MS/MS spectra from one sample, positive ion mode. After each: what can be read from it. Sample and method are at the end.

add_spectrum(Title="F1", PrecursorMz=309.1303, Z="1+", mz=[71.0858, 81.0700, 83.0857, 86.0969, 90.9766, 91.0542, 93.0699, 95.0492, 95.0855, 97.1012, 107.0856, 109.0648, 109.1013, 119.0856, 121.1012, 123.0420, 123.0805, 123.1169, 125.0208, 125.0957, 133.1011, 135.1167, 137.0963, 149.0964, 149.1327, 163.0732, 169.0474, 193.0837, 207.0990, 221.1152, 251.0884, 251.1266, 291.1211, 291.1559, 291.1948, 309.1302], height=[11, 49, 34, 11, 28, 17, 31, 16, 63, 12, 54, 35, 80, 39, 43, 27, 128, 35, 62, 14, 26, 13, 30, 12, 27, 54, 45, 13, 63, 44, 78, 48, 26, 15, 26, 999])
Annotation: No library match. Formula: undetermined. Mass differences fit C6H10O4 to 163.0732. By mass alone: 149.1327 C11H17+, 149.0964 C10H13O+, 137.0963 C9H13O+, 135.1167 C10H15+, 133.1011 C10H13+, 123.1169 C9H15+, 123.0805 C8H11O+, 121.1012 C9H13+, 119.0856 C9H11+, 109.1013 C8H13+, 109.0648 C7H9O+, 107.0856 C8H11+, 97.1012 C7H13+, 95.0855 C7H11+, 95.0492 C6H7O+, 93.0699 C7H9+, 91.0542 C7H7+, 86.0969 C5H12N+, 83.0857 C6H11+, 81.0700 C6H9+, 71.0858 C5H11+. tR 795 s.

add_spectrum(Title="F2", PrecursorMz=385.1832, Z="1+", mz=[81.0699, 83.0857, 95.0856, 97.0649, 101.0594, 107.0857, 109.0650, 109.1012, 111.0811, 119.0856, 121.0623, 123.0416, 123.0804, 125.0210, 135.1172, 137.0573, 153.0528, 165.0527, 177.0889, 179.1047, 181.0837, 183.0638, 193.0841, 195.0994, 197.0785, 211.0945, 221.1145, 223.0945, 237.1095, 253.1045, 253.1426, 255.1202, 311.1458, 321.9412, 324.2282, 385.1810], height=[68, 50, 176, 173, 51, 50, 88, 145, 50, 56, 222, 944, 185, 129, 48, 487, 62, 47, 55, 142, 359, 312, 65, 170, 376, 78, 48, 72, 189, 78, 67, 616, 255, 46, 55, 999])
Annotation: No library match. Candidate ion formulas, none certain: C17H30NaO8+ 0.27. By mass alone: 135.1172 C10H15+, 123.0804 C8H11O+, 119.0856 C9H11+, 109.1012 C8H13+, 109.0650 C7H9O+, 107.0857 C8H11+, 101.0594 C5H9O2+, 97.0649 C6H9O+, 95.0856 C7H11+, 83.0857 C6H11+, 81.0699 C6H9+. tR 797 s.

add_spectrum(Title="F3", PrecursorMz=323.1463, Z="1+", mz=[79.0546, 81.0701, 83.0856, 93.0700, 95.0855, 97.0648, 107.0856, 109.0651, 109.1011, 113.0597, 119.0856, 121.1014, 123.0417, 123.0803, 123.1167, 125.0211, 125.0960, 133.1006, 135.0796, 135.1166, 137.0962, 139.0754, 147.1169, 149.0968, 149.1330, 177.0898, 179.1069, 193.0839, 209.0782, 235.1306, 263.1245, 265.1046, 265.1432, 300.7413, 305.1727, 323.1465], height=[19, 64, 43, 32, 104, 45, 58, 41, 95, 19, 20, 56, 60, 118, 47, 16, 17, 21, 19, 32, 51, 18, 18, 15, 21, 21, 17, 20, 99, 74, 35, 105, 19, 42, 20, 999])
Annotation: Ion C15H24NaO6+, likely [M+Na]+ of C15H24O6; structure open. tR 794 s.
Annotated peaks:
  79.0546: C6H7+
  81.0701: C6H9+
  83.0856: C6H11+
  93.0700: C7H9+
  95.0855: C7H11+
  97.0648: C6H9O+
  107.0856: C8H11+
  109.0651: C7H9O+
  109.1011: C8H13+
  113.0597: C6H9O2+
  119.0856: C9H11+
  121.1014: C9H13+
  123.0417: C5H8NaO2+
  123.0803: C8H11O+
  123.1167: C9H15+
  125.0211: C4H6NaO3+
  125.0960: C8H13O+
  133.1006: C10H13+
  135.0796: C9H11O+
  135.1166: C10H15+
  137.0962: C9H13O+
  139.0754: C8H11O2+
  147.1169: C11H15+
  149.0968: C10H13O+
  149.1330: C11H17+
  179.1069: C11H15O2+
  193.0839: C9H14NaO3+
  209.0782: C9H14NaO4+
  235.1306: C12H20NaO3+
  265.1046: C12H18NaO5+
  265.1432: C15H21O4+
  323.1465: C15H24NaO6+ (precursor)

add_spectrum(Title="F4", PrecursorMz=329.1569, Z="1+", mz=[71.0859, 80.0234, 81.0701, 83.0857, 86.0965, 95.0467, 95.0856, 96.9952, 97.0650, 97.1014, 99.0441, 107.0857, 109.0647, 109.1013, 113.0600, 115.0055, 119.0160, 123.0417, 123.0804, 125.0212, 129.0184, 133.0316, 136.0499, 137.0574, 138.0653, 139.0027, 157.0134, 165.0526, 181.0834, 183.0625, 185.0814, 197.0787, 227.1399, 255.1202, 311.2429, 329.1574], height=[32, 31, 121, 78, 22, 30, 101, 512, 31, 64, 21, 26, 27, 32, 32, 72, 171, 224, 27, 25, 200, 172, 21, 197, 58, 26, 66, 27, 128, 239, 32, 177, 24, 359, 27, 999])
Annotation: Ion formula probably C14H26NaO7+. This ion alone may not settle the call. tR 799 s.
Annotated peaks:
  71.0859: C5H11+
  81.0701: C6H9+
  83.0857: C6H11+
  95.0467: C4H8NaO+
  95.0856: C7H11+
  97.0650: C6H9O+
  97.1014: C7H13+
  99.0441: C5H7O2+
  107.0857: C8H11+
  109.0647: C7H9O+
  109.1013: C8H13+
  113.0600: C6H9O2+
  123.0417: C5H8NaO2+
  123.0804: C8H11O+
  125.0212: C4H6NaO3+
  129.0184: C5H5O4+
  137.0574: C6H10NaO2+
  157.0134: C6H5O5+
  165.0526: C7H10NaO3+
  181.0834: C8H14NaO3+
  183.0625: C7H12NaO4+
  185.0814: C9H13O4+
  197.0787: C8H14NaO4+
  255.1202: C11H20NaO5+
  329.1574: C14H26NaO7+ (precursor)

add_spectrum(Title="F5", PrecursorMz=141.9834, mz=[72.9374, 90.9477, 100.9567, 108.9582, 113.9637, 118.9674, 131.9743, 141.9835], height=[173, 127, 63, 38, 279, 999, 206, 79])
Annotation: Reads as inorganic or metal-containing ion. tR 790 s.

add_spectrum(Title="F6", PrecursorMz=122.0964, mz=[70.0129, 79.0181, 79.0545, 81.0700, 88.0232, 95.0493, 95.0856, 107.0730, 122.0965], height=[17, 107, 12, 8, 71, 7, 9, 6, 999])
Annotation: Ion formula probably C8H12N+. The call may need more than this one scan. tR 787 s.

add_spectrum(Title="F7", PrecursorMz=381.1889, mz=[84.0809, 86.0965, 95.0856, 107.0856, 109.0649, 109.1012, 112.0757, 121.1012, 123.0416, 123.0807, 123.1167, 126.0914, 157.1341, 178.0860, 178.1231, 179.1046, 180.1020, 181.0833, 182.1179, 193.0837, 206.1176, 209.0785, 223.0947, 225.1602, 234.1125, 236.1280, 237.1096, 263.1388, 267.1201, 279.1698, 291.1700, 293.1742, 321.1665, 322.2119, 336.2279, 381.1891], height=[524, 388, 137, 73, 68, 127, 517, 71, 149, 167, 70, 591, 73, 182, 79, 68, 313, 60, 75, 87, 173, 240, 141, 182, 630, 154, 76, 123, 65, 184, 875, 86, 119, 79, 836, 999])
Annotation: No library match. Formula: undetermined. By mass alone: 157.1341 C8H17N2O+, 126.0914 C7H12NO+, 123.1167 C9H15+, 123.0807 C8H11O+, 121.1012 C9H13+, 112.0757 C6H10NO+, 109.1012 C8H13+, 109.0649 C7H9O+, 107.0856 C8H11+, 95.0856 C7H11+, 86.0965 C5H12N+, 84.0809 C5H10N+. tR 796 s.

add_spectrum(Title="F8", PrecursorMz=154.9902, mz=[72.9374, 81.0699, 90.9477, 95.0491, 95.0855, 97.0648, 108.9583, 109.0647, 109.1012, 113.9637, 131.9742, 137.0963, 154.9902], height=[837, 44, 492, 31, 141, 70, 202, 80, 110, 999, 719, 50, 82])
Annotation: Reads as inorganic or metal-containing ion. tR 793 s.

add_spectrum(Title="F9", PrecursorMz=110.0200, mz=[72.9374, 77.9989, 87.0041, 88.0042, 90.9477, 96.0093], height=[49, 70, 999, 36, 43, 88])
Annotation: Reads as magnesium adduct ion (MgC2H4N3O+). tR 790 s.

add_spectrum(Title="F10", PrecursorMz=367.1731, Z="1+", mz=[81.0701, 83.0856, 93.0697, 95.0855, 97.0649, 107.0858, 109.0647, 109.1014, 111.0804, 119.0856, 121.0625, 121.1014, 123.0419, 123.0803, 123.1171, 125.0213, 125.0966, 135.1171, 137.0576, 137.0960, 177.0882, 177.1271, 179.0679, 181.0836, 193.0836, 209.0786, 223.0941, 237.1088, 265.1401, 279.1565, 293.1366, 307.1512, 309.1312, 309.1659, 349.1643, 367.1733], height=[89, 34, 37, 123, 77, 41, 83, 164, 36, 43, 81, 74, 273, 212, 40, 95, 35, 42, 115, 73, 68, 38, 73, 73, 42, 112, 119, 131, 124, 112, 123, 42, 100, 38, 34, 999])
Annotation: Ion C17H28NaO7+, likely [M+Na]+ of C17H28O7; structure open. tR 792 s.
Annotated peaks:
  81.0701: C6H9+
  83.0856: C6H11+
  93.0697: C7H9+
  95.0855: C7H11+
  97.0649: C6H9O+
  107.0858: C8H11+
  109.0647: C7H9O+
  109.1014: C8H13+
  111.0804: C7H11O+
  119.0856: C9H11+
  121.0625: C6H10NaO+
  121.1014: C9H13+
  123.0419: C5H8NaO2+
  123.0803: C8H11O+
  123.1171: C9H15+
  125.0213: C4H6NaO3+
  125.0966: C8H13O+
  135.1171: C10H15+
  137.0576: C6H10NaO2+
  137.0960: C9H13O+
  177.0882: C9H14NaO2+
  177.1271: C12H17O+
  179.0679: C8H12NaO3+
  181.0836: C8H14NaO3+
  193.0836: C9H14NaO3+
  209.0786: C9H14NaO4+
  223.0941: C10H16NaO4+
  279.1565: C14H24NaO4+
  293.1366: C14H22NaO5+
  307.1512: C15H24NaO5+
  309.1312: C14H22NaO6+
  367.1733: C17H28NaO7+ (precursor)

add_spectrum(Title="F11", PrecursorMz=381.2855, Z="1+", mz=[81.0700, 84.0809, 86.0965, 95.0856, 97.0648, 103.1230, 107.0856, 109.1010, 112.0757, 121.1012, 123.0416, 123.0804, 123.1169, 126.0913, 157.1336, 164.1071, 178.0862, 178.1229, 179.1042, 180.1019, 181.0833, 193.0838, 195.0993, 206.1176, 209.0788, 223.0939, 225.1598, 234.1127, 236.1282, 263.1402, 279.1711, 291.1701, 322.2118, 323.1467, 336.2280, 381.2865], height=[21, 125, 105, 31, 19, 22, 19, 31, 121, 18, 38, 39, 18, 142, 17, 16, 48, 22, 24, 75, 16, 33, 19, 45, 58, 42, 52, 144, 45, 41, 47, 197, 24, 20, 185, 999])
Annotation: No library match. Formula: undetermined. Mass differences fit C2H7N to 336.2280, C3H9N to 322.2118. By mass alone: 164.1071 C10H14NO+, 157.1336 C8H17N2O+, 126.0913 C7H12NO+, 123.1169 C9H15+, 123.0804 C8H11O+, 121.1012 C9H13+, 112.0757 C6H10NO+, 109.1010 C8H13+, 107.0856 C8H11+, 103.1230 C5H15N2+, 97.0648 C6H9O+, 95.0856 C7H11+, 86.0965 C5H12N+, 84.0809 C5H10N+, 81.0700 C6H9+. tR 791 s.

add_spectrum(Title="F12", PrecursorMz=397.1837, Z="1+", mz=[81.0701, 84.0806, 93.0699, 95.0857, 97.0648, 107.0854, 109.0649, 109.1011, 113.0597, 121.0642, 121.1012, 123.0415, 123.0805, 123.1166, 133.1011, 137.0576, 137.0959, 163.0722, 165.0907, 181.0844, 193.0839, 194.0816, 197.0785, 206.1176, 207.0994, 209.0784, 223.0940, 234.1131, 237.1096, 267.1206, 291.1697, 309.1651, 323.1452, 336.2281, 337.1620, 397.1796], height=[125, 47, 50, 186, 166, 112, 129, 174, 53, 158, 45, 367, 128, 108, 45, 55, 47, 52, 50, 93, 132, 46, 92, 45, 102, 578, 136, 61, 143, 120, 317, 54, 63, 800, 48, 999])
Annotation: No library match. Formula: undetermined. By mass alone: 137.0959 C9H13O+, 133.1011 C10H13+, 123.1166 C9H15+, 123.0805 C8H11O+, 121.1012 C9H13+, 113.0597 C6H9O2+, 109.1011 C8H13+, 109.0649 C7H9O+, 107.0854 C8H11+, 97.0648 C6H9O+, 95.0857 C7H11+, 93.0699 C7H9+, 84.0806 C5H10N+, 81.0701 C6H9+. tR 789 s.

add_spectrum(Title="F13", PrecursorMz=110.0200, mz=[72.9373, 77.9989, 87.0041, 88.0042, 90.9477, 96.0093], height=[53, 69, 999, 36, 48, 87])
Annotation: Reads as magnesium adduct ion (MgC2H4N3O+). tR 799 s.

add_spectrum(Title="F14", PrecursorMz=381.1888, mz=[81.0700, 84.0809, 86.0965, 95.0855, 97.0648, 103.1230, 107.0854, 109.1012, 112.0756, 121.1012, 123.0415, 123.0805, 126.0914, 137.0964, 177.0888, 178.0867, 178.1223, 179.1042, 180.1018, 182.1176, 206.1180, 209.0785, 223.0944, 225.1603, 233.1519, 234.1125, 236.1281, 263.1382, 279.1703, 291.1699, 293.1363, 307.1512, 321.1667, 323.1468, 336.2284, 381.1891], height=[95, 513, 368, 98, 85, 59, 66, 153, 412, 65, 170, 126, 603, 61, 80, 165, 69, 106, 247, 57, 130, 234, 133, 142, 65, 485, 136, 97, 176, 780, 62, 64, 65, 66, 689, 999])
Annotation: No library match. Formula: undetermined. By mass alone: 137.0964 C9H13O+, 126.0914 C7H12NO+, 123.0805 C8H11O+, 121.1012 C9H13+, 112.0756 C6H10NO+, 109.1012 C8H13+, 107.0854 C8H11+, 103.1230 C5H15N2+, 97.0648 C6H9O+, 95.0855 C7H11+, 86.0965 C5H12N+, 84.0809 C5H10N+, 81.0700 C6H9+. tR 786 s.

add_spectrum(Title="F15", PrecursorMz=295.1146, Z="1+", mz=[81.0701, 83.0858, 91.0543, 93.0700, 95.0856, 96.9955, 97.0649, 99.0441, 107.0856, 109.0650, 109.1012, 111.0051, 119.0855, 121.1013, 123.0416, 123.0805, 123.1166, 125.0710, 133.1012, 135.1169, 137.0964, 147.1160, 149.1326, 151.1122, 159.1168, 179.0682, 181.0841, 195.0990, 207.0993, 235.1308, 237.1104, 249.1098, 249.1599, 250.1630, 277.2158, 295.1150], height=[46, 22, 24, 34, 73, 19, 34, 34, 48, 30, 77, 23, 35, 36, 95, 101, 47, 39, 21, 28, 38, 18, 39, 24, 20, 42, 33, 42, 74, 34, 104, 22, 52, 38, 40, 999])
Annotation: Ion formula probably C13H20NaO6+. A better scan would help confirm this. tR 794 s.
Annotated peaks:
  81.0701: C6H9+
  83.0858: C6H11+
  91.0543: C7H7+
  93.0700: C7H9+
  95.0856: C7H11+
  97.0649: C6H9O+
  99.0441: C5H7O2+
  107.0856: C8H11+
  109.0650: C7H9O+
  109.1012: C8H13+
  111.0051: C3H4NaO3+
  119.0855: C9H11+
  121.1013: C9H13+
  123.0416: C5H8NaO2+
  123.0805: C8H11O+
  123.1166: C9H15+
  133.1012: C10H13+
  135.1169: C10H15+
  137.0964: C9H13O+
  147.1160: C11H15+
  149.1326: C11H17+
  151.1122: C10H15O+
  159.1168: C12H15+
  179.0682: C8H12NaO3+
  181.0841: C8H14NaO3+
  195.0990: C9H16NaO3+
  207.0993: C10H16NaO3+
  237.1104: C11H18NaO4+
  249.1098: C12H18NaO4+
  295.1150: C13H20NaO6+ (precursor)

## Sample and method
MS platform: Q Exactive
This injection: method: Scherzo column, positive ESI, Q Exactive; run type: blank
Dataset: Tomato Endophyte Positive Mode
MassIVE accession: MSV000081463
